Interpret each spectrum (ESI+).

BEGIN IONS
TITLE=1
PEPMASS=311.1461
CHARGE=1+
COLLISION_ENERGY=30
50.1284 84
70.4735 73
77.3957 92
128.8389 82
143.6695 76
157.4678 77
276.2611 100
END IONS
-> Tentative composition C14H24NaO6+. This ion alone may not settle the call. Much of the strong signal is not assigned to this ion. The spectrum may be mixed. RT 6.0 min.

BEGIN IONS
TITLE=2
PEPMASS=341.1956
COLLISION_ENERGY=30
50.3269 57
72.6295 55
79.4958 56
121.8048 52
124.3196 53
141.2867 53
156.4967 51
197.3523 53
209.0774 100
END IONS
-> Tentative composition C18H29O6+. This ion alone may not settle the call. Much of the strong signal is not assigned to this ion. The spectrum may be mixed. RT 6.0 min.

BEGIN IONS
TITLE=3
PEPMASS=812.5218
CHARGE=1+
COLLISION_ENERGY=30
86.0962 3
184.0731 100 C5H15NO4P+
END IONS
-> Tentative composition C47H75NO8P+. RT 6.0 min.

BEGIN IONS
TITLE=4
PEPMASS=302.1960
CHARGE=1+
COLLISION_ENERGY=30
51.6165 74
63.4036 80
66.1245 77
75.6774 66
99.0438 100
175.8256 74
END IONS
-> The ion is C15H28NO5+. A better scan would help confirm this. Much of the strong signal is not assigned to this ion. RT 6.0 min.

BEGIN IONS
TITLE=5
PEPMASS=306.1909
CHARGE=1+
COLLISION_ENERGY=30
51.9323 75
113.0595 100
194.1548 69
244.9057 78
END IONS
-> The ion is C14H28NO6+. A better scan would help confirm this. RT 6.0 min.

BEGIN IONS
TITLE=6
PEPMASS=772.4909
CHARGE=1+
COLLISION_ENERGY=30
91.0540 6 C7H7+
93.0695 7 C7H9+
95.0851 6 C7H11+
110.9888 7
112.1298 5
117.0699 9 C9H9+
119.0857 6 C9H11+
131.0854 6 C10H11+
145.1021 6
184.0731 100
359.2549 6 C21H36NaO3+
564.6412 5
643.4709 7
END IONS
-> Tentative composition C42H72NNaO8P+. This ion alone may not settle the call. (p = 0.81). RT 6.0 min.

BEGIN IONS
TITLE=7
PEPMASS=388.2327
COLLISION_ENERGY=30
59.0602 22
64.7501 14
88.1118 100 C5H14N+
107.4379 17
149.8148 15
END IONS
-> Tentative composition C19H34NO7+. A better scan would help confirm this. (p = 0.85) The spectrum may be mixed. RT 6.0 min.

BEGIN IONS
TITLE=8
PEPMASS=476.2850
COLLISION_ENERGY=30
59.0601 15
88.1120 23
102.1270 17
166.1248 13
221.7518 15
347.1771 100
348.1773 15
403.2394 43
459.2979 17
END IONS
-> Low-mass fragments fit 88.1120 C5H14N+, 59.0601 C2H7N2+. The spectrum may be mixed. RT 6.0 min.

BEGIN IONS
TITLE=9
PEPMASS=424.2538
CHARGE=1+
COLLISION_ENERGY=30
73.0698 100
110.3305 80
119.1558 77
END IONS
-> Tentative composition C19H38NO9+. This ion alone may not settle the call. Much of the strong signal is not assigned to this ion. RT 6.0 min.

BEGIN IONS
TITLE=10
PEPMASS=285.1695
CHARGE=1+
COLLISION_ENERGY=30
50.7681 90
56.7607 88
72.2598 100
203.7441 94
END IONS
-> The ion is C15H25O5+. This ion alone may not settle the call. Much of the strong signal is not assigned to this ion. RT 6.0 min.

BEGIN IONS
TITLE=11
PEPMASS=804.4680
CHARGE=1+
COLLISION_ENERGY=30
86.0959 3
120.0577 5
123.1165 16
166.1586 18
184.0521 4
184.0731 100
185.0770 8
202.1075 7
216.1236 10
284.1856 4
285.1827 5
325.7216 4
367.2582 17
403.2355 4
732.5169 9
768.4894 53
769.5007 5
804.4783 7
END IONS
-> Neutral losses: HCl to 768.4894. Low-mass fragments fit 166.1586 C11H20N+, 123.1165 C9H15+. The spectrum may be mixed. RT 6.0 min.

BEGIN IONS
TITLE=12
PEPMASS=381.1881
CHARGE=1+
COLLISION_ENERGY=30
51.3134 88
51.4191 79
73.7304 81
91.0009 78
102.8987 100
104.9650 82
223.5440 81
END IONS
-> Tentative composition C18H30NaO7+. This ion alone may not settle the call. Much of the strong signal is not assigned to this ion. The spectrum may be mixed. RT 6.0 min.

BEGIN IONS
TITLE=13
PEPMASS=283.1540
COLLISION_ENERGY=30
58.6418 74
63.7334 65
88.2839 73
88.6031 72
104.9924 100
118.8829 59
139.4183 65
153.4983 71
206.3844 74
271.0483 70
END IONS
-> Tentative composition C15H23O5+. This ion alone may not settle the call. Much of the strong signal is not assigned to this ion. The spectrum may be mixed. RT 6.0 min.

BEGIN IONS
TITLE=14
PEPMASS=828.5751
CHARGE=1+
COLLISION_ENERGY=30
184.0731 100 C5H15NO4P+
828.5763 5 precursor
END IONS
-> Tentative composition C45H83NO10P+. A better scan would help confirm this. (p = 0.70). RT 6.0 min.

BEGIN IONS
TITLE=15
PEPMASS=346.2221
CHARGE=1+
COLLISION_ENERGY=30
70.9145 79
99.0440 100 C5H7O2+
113.0590 87 C6H9O2+
265.1796 90 C16H25O3+
END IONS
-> Tentative composition C17H32NO6+. A better scan would help confirm this. (p = 0.88). RT 6.0 min.

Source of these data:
Sample origin: Caenorhabditis elegans
Instrument: Thermo Orbitrap ID-X Tribrid
Method: positive mode lipidomics, C18
Material: whole worms (day 1 adults)
Time: day 1 adult
Genotype: osm-8(dr170) mutant
Medium: NGM plates with OP50, 51 mM NaCl
Sample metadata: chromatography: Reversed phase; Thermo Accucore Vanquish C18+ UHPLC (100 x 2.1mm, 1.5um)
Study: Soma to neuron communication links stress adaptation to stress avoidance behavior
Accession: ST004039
